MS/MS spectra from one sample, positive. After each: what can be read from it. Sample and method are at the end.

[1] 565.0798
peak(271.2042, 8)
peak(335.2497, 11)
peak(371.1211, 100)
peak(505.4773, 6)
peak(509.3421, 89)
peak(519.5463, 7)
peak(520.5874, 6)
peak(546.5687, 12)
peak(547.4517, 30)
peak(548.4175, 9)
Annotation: [M+H]+ of C16H26N2O16P2; a weak lead is dTDP-D-glucose, Cc1cn(C2CC(O)C(COP(=O)(O)OP(=O)(O)OC3OC(CO)C(O)C(O)C3O)O2)c(=O)[nH]c1=O or something close to it. Some main peaks are unassigned, so the spectrum may be mixed. tR 1904 s.

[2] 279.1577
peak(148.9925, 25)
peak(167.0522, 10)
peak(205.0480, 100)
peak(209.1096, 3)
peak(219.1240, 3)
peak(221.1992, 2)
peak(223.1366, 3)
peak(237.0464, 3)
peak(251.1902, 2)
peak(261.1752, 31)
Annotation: Composition C16H23O4+; not identified further. A better scan would help confirm this. Some main peaks are unassigned, so the spectrum may be mixed. tR 1905 s.

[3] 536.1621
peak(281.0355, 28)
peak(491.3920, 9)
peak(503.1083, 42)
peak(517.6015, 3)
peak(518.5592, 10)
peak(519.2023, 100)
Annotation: Likely siloxane background ion. A better scan would help confirm this. Estimated probability 0.93. tR 1887 s.

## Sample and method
Sample origin: Mus musculus
Instrument: LTQ Orbitrap Velos
Material: lung
Time: 1 days
Method: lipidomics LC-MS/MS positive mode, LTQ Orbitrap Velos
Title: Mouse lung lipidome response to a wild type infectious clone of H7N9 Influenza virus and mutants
Keywords: omics, lipidomics, H7N9
